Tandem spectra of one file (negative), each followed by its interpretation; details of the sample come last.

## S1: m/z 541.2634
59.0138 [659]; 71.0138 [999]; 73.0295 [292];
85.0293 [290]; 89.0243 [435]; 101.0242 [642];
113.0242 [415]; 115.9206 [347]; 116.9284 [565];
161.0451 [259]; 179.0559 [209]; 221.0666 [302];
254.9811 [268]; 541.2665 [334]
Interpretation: Small ions: 161.0451 C6H9O5-, 113.0242 C5H5O3-, 101.0242 C4H5O3-, 89.0243 C3H5O3-, 85.0293 C4H5O2-, 73.0295 C3H5O2-, 71.0138 C3H3O2-, 59.0138 C2H3O2-. Often a marker: 161.0451 (hexose fragment), 113.0242 (hexuronic acid or hexose fragment), 89.0243 (lactate); isomers are possible. Formula candidates: C27H41O11- (score 0.23, explains 70%).

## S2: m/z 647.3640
59.0137 [999] C2H3O2-; 71.0138 [761] C3H3O2-; 85.0296 [211] C4H5O2-;
89.0242 [675] C3H5O3-; 101.0239 [405] C4H5O3-; 113.0245 [259] C5H5O3-;
119.0347 [316] C4H7O4-; 216.1073 [800]; 647.3629 [270] C32H55O13- (precursor)
Interpretation: Ion C32H55O13-, likely [M-H]- of C32H56O13; structure open. (p = 0.90).

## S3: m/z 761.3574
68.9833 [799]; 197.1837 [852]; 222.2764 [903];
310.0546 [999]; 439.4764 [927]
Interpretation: Composition C34H56F3O15-; not identified further. Another ion of the same compound would help confirm this. Some main peaks are unassigned, so the spectrum may be mixed.

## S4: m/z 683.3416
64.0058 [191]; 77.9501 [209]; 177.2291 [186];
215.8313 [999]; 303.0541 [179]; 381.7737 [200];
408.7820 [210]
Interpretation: Tentative composition C32H56ClO13-. Another ion of the same compound would help confirm this. Some main peaks are unassigned, so the spectrum may be mixed.

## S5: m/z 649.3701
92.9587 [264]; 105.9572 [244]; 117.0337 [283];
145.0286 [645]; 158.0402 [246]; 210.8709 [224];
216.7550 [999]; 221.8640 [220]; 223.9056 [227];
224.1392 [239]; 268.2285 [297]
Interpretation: Tentative composition C32H55O13-. The selected precursor is its M+2 isotope peak.

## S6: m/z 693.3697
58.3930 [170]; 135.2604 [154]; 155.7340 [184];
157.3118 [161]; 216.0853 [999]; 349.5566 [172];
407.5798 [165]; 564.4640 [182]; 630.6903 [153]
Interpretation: Composition C33H57O15-; not identified further. Another ion of the same compound would help confirm this. Some main peaks are unassigned, so the spectrum may be mixed.

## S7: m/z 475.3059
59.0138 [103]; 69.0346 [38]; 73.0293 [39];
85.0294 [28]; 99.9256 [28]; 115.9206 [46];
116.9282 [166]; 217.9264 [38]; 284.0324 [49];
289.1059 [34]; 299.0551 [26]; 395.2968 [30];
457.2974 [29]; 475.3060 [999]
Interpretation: Tentative composition C28H43O6-.

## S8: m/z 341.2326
69.0343 [34] C4H5O-; 75.0086 [31] C2H3O3-; 84.0215 [59];
97.0657 [105] C6H9O-; 134.0371 [229] C8H6O2-•; 159.0299 [28] C6H7O5- (C13H26 lost);
165.0398 [38]; 171.1024 [237] C9H15O3- (C10H18O2 lost); 193.0501 [265];
193.1231 [143] C12H17O2- (C7H16O3 lost); 225.1492 [227] C13H21O3- (C6H12O2 lost); 243.1597 [110] C13H23O4- (C6H10O lost);
256.0382 [32]; 341.2331 [999] C19H33O5- (precursor)
Interpretation: Composition C19H33O5-; not identified further. (p = 0.91).

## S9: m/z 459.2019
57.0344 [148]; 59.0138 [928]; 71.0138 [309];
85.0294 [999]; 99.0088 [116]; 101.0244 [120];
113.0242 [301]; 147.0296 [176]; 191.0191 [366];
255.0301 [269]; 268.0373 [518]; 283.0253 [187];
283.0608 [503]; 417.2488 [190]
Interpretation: Formula candidates: C25H31O8- (score 0.88, explains 86%). The first would be C25H32O8 as [M-H]-. Under C25H31O8-: fragment formulas: 283.0608 C16H11O5-, 191.0191 C6H7O7-, 147.0296 C5H7O5-, 113.0242 C5H5O3-, 101.0244 C4H5O3-, 99.0088 C4H3O3-, 85.0294 C4H5O2-, 71.0138 C3H3O2-, 59.0138 C2H3O2-, 57.0344 C3H5O-.

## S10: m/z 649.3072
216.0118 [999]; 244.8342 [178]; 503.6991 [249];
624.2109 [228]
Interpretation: Ion C30H49O15-, likely [M+HCOO]- of C29H48O13; structure open. Another ion of the same compound would help confirm this. (p = 0.88).

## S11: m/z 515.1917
59.0138 [103] C2H3O2-; 71.0138 [35]; 79.0553 [59] C6H7-;
81.0344 [35]; 123.0449 [614] C7H7O2-; 135.0449 [86] C8H7O2-;
139.1124 [53] C9H15O-; 163.1125 [216] C11H15O-; 207.1023 [999] C12H15O3-;
208.1056 [34]; 219.1023 [251] C13H15O3-; 427.2118 [87] C25H31O6- (C2O4 lost);
471.2019 [392] C26H31O8- (CO2 lost); 472.2053 [25]
Interpretation: Tentative composition C27H31O10-. (p = 0.75).

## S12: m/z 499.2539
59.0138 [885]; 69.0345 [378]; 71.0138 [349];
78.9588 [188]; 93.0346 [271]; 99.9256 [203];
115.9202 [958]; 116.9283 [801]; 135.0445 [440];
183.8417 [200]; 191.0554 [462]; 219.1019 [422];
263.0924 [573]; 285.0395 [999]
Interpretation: Small ions: 93.0346 C6H5O-, 71.0138 C3H3O2-, 69.0345 C4H5O-, 59.0138 C2H3O2-. Often a marker: 93.0346 (phenolate); isomers are possible.

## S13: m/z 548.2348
59.0138 [153] C2H3O2-; 61.9883 [999]; 73.0294 [54] C3H5O2-;
101.0242 [73] C4H5O3-; 113.0238 [39]; 191.0562 [38];
224.8797 [41]; 233.1190 [40]; 495.7975 [44]
Interpretation: Tentative composition C24H38NO13-. (p = 0.57).

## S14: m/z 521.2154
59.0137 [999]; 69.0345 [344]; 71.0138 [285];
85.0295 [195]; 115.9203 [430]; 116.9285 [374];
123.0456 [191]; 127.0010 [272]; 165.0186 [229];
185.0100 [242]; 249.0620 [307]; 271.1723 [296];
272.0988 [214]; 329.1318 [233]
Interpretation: Small ions: 165.0186 C8H5O4-, 85.0295 C4H5O2-, 71.0138 C3H3O2-, 69.0345 C4H5O-, 59.0137 C2H3O2-.

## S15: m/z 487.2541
59.0137 [999] C2H3O2-; 68.9675 [132]; 71.0137 [166] C3H3O2-;
73.0295 [212] C3H5O2-; 101.0240 [292] C4H5O3-; 113.0240 [130] C5H5O3-;
140.0865 [153]; 149.0460 [131] C5H9O5-; 215.8776 [586];
433.3690 [142]
Interpretation: Tentative composition C24H39O10-. (p = 0.84).

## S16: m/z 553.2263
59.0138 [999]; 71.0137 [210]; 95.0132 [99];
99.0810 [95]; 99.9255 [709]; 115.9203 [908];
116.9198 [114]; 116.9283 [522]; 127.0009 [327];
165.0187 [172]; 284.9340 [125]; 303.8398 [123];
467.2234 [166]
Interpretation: Small ions: 165.0187 C8H5O4-, 99.0810 C6H11O-, 71.0137 C3H3O2-, 59.0138 C2H3O2-.

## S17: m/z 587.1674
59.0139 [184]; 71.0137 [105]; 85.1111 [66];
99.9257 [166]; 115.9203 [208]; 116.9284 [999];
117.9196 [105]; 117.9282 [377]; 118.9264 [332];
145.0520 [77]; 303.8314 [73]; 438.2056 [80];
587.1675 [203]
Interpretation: Small ions: 145.0520 C7H5N4-, 71.0137 C3H3O2-, 59.0139 C2H3O2-.

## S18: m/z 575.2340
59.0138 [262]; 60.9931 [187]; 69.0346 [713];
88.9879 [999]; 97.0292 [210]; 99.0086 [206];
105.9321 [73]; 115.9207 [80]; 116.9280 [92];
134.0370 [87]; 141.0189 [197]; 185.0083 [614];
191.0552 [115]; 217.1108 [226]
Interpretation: Small ions: 141.0189 C6H5O4-, 99.0086 C4H3O3-, 97.0292 C5H5O2-, 69.0346 C4H5O-, 59.0138 C2H3O2-.

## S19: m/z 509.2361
59.0138 [810] C2H3O2-; 71.0138 [167] C3H3O2-; 73.0293 [61] C3H5O2-;
89.0243 [148] C3H5O3-; 101.0240 [133] C4H5O3-; 113.0241 [46] C5H5O3-;
119.0346 [51] C4H7O4-; 127.0010 [999] C3H4NaO4-; 139.0012 [32];
179.0550 [56] C6H11O6-; 325.1058 [59]; 351.0871 [70];
466.1522 [54]; 467.2250 [62] C22H36NaO9- (C2H2O lost)
Interpretation: Tentative composition C24H38NaO10-. Another ion of the same compound would help confirm this. (p = 0.81).

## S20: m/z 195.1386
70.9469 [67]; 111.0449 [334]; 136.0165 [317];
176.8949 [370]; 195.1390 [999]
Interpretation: Tentative composition C12H19O2-.

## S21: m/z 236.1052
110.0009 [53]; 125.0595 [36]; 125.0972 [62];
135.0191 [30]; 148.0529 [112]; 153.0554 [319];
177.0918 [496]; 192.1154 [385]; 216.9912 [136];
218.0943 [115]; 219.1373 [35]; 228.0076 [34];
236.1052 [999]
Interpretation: Neutral losses: H2O to 218.0943, CO2 to 192.1154. Small ions: 153.0554 C8H9O3-, 125.0972 C8H13O-. Formula candidates: C9H19NO4P- (score 0.29, explains 73%).

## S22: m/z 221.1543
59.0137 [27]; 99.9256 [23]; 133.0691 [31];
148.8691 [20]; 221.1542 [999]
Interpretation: Ion C14H21O2-, likely [M-H]- of C14H22O2; structure open.

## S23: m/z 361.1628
107.0502 [494] C7H7O-; 151.0395 [999] C8H7O3-; 174.0672 [123];
191.1086 [131]; 220.1463 [344] C14H20O2-•; 221.1548 [798] C14H21O2- (piece *C1(O)C=C(C(C)(C)C)C(=O)C(C(C)(C)C)=C1);
231.2617 [129]; 236.1055 [532] C13H16O4-•; 293.1760 [505] C17H25O4- (CHNaO2 lost);
303.8234 [181]
Interpretation: Likely CC(C)(C)C1=CC(O)(CCC(=O)O)C=C(C(C)(C)C)C1=O (C17H26O4, [M-H+HCOONa]-). Class: Prenol lipids. Another ion of the same compound would help confirm this. (p = 0.77).

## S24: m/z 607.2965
59.0136 [401] C2H3O2-; 71.0137 [615] C3H3O2-; 85.0291 [300] C4H5O2-;
89.0242 [292] C3H5O3-; 101.0240 [389] C4H5O3-; 113.0243 [340] C5H5O3-;
134.0370 [223] C8H6O2-•; 135.0445 [271] C8H7O2-; 145.0293 [423] C9H5O2-;
161.0239 [345] C9H5O3-; 179.0340 [233] C9H7O4-; 193.0496 [257] C10H9O4-;
399.2372 [230] C21H35O7-; 561.2911 [999] C27H45O12- (CH2O2 lost)
Interpretation: Tentative composition C28H47O14-. (p = 0.83).

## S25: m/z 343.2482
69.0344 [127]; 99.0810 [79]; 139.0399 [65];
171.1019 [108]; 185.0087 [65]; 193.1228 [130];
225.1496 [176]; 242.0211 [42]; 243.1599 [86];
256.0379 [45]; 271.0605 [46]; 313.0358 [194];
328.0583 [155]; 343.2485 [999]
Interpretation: Tentative composition C19H35O5-.

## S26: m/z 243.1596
181.1596 [425] C12H21O- (CH2O3 lost); 217.2099 [480]; 225.1492 [789] C13H21O3- (H2O lost);
243.1600 [999] C13H23O4- (precursor)
Interpretation: [M-H]- of C13H24O4; a weak lead is Brassylic acid, O=C(O)CCCCCCCCCCCC(=O)O or something close to it. Class: Fatty Acyls. (p = 0.52).
Candidates for C13H24O4 [M-H]-, with the chance of each: Brassylic acid, O=C(O)CCCCCCCCCCCC(=O)O 0.41; other 0.59

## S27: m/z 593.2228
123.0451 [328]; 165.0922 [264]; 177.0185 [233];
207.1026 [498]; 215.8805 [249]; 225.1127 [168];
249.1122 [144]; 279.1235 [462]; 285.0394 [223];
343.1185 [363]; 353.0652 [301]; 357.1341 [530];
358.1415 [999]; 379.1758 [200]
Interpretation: Small ions: 165.0922 C10H13O2-, 123.0451 C7H7O2-.

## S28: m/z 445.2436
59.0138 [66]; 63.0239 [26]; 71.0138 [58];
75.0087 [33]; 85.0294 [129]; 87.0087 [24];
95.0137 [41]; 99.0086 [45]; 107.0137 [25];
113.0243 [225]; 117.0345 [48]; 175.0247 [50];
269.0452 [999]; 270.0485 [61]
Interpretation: Tentative composition C22H37O9-. Some main peaks are unassigned, so the spectrum may be mixed.

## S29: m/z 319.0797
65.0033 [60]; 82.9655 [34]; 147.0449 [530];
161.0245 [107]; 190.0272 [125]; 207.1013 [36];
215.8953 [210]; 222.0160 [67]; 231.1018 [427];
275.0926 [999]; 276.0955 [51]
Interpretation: Tentative composition C14H16NaO7-. Another ion of the same compound would help confirm this.
